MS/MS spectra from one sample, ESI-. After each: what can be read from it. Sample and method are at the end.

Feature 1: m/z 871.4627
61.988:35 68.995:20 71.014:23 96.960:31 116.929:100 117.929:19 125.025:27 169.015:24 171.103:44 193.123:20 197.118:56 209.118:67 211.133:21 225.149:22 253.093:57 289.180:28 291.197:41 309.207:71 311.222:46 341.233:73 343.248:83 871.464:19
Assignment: Small ions: 171.103 C9H15O3-, 125.025 C6H5O3-, 71.014 C3H3O2-. CE 27.5.

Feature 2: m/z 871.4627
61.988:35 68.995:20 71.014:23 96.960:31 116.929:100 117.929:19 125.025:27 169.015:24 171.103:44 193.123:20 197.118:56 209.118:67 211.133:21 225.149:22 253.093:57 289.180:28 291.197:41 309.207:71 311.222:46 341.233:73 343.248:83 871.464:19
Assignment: Small ions: 171.103 C9H15O3-, 125.025 C6H5O3-, 71.014 C3H3O2-. CE 27.5.

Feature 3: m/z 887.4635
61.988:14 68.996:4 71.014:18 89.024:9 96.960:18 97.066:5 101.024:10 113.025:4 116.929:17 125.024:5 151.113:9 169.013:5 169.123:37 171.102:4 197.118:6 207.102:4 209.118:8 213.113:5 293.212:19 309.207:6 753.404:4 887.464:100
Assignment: Tentative composition C44H71O18-. Confidence 0.65. CE 27.5.
Fragment ions: 71.014 = C3H3O2- | 89.024 = C3H5O3- | 97.066 = C6H9O- | 101.024 = C4H5O3- | 113.025 = C5H5O3- | 125.024 = C6H5O3- | 151.113 = C10H15O- | 169.123 = C10H17O2- | 171.102 = C9H15O3- | 197.118 = C11H17O3- | 207.102 = C12H15O3- | 209.118 = C12H17O3- | 213.113 = C11H17O4- | 293.212 = C18H29O3- | 309.207 = C18H29O4- | 887.464 = C44H71O18- precursor

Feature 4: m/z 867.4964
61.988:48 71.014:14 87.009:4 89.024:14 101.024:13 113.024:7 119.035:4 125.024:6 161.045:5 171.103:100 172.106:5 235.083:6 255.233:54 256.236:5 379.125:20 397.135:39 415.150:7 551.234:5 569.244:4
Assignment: Tentative composition C42H75O18-. Confidence 0.81. CE 27.5.
Fragment ions: 71.014 = C3H3O2- | 87.009 = C3H3O3- | 89.024 = C3H5O3- | 101.024 = C4H5O3- | 113.024 = C5H5O3- | 119.035 = C4H7O4- | 125.024 = C6H5O3- | 161.045 = C6H9O5- | 171.103 = C9H15O3- | 235.083 = C9H15O7- | 255.233 = C16H31O2- | 379.125 = C15H23O11- | 397.135 = C15H25O12- | 415.150 = C33H19- | 551.234 = C24H39O14- | 569.244 = C24H41O15-

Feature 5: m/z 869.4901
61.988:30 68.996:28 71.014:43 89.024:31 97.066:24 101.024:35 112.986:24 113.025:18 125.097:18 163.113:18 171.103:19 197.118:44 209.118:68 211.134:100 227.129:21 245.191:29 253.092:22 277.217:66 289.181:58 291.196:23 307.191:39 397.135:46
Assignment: Small ions: 171.103 C9H15O3-, 163.113 C11H15O-, 125.097 C8H13O-, 113.025 C5H5O3-, 101.024 C4H5O3-, 97.066 C6H9O-, 89.024 C3H5O3-, 71.014 C3H3O2-. Commonly read as 113.025 (hexuronic acid or hexose fragment), 89.024 (lactate), though other structures fit. CE 27.5.

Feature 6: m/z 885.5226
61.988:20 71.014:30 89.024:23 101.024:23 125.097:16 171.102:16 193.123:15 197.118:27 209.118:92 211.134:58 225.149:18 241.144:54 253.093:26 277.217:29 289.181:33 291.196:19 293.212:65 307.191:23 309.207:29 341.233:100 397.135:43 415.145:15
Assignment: Small ions: 171.102 C9H15O3-, 125.097 C8H13O-, 101.024 C4H5O3-, 89.024 C3H5O3-, 71.014 C3H3O2-. Commonly read as 89.024 (lactate), though other structures fit. CE 27.5.

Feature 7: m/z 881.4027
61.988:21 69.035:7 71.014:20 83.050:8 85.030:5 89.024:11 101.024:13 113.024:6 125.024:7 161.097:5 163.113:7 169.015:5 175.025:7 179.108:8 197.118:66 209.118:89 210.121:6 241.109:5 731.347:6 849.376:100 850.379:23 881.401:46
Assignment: Losses from the precursor: CH4O to 849.376. Small ions: 163.113 C11H15O-, 125.024 C6H5O3-, 113.024 C5H5O3-, 101.024 C4H5O3-, 89.024 C3H5O3-, 85.030 C4H5O2-, 83.050 C5H7O-, 71.014 C3H3O2-, 69.035 C4H5O-. CE 27.5.

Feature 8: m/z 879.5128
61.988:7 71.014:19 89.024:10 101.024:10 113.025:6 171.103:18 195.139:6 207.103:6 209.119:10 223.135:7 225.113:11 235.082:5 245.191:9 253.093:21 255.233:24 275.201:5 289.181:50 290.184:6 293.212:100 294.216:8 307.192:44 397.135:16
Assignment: Small ions: 171.103 C9H15O3-, 113.025 C5H5O3-, 101.024 C4H5O3-, 89.024 C3H5O3-, 71.014 C3H3O2-. CE 27.5.

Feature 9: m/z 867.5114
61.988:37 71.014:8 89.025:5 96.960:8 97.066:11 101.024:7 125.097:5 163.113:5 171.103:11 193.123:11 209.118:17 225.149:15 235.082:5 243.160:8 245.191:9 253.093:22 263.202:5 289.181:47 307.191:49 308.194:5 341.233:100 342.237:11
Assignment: Small ions: 171.103 C9H15O3-, 101.024 C4H5O3-, 97.066 C6H9O-, 71.014 C3H3O2-. CE 27.5.

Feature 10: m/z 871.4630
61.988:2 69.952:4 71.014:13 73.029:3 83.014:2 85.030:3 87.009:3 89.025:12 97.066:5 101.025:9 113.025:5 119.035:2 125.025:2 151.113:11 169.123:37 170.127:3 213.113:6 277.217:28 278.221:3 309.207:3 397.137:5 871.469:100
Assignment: Small ions: 169.123 C10H17O2-, 151.113 C10H15O-, 125.025 C6H5O3-, 113.025 C5H5O3-, 101.025 C4H5O3-, 97.066 C6H9O-, 89.025 C3H5O3-, 87.009 C3H3O3-, 85.030 C4H5O2-, 83.014 C4H3O2-, 73.029 C3H5O2-, 71.014 C3H3O2-. Commonly read as 89.025 (lactate), though other structures fit. CE 27.5.

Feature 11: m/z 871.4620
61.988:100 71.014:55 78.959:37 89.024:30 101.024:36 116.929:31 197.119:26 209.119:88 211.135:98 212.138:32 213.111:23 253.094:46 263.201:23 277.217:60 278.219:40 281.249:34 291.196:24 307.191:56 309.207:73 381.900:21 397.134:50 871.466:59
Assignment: Small ions: 101.024 C4H5O3-, 89.024 C3H5O3-, 71.014 C3H3O2-. Commonly read as 89.024 (lactate), though other structures fit. CE 27.5.

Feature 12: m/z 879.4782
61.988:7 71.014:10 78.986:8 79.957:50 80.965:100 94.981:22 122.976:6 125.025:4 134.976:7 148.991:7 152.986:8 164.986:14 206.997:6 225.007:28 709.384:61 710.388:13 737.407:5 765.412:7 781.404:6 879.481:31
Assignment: A weak lead: SQDG 34:3;O4, C43H76O16S, [M-H]-. Confidence 0.78. CE 27.5.
Fragment ions: 71.014 = C3H3O2- | 78.986 = CH3O2S- | 80.965 = HO3S- | 94.981 = CH3O3S- | 122.976 = C2H3O4S- | 125.025 = C6H5O3- | 134.976 = C3H3O4S- | 148.991 = C4H5O4S- | 152.986 = C3H5O5S- | 164.986 = C4H5O5S- | 206.997 = C6H7O6S- | 225.007 = C6H9O7S- | 709.384 = C34H61O13S- (loss of C9H14O3) | 765.412 = C37H65O14S- (loss of C6H10O2) | 781.404 = C37H65O15S- (loss of C6H10O) | 879.481 = C43H75O16S- precursor

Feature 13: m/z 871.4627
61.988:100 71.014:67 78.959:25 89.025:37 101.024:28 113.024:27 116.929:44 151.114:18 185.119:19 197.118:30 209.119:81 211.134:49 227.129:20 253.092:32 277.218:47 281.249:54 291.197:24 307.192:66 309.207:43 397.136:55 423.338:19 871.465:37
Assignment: Small ions: 151.114 C10H15O-, 113.024 C5H5O3-, 101.024 C4H5O3-, 89.025 C3H5O3-, 71.014 C3H3O2-. Commonly read as 113.024 (hexuronic acid or hexose fragment), 89.025 (lactate), though other structures fit. CE 27.5.

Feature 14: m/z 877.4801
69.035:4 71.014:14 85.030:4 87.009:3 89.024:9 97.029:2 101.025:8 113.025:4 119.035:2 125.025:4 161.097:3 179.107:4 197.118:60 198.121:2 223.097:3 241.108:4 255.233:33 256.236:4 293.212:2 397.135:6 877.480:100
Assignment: Tentative composition C43H73O18-. Confidence 0.59. CE 27.5.
Fragment ions: 69.035 = C4H5O- | 71.014 = C3H3O2- | 85.030 = C4H5O2- | 87.009 = C3H3O3- | 89.024 = C3H5O3- | 97.029 = C5H5O2- | 101.025 = C4H5O3- | 113.025 = C5H5O3- | 119.035 = C4H7O4- | 125.025 = C6H5O3- | 161.097 = C11H13O- | 197.118 = C11H17O3- | 223.097 = C12H15O4- | 241.108 = C12H17O5- | 255.233 = C16H31O2- | 397.135 = C15H25O12- | 877.480 = C43H73O18- precursor

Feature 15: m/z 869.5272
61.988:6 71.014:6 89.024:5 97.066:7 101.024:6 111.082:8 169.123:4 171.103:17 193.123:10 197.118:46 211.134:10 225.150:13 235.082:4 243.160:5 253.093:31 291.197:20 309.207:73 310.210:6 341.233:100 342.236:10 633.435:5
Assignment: Small ions: 171.103 C9H15O3-, 111.082 C7H11O-, 101.024 C4H5O3-, 97.066 C6H9O-, 71.014 C3H3O2-. CE 27.5.

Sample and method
Study organism: Toxicodendron succedaneum
MS platform: Q Exactive
Title: Reference metabolome of Toxicodendron succedaneum, several tissues, redundant spectra removed
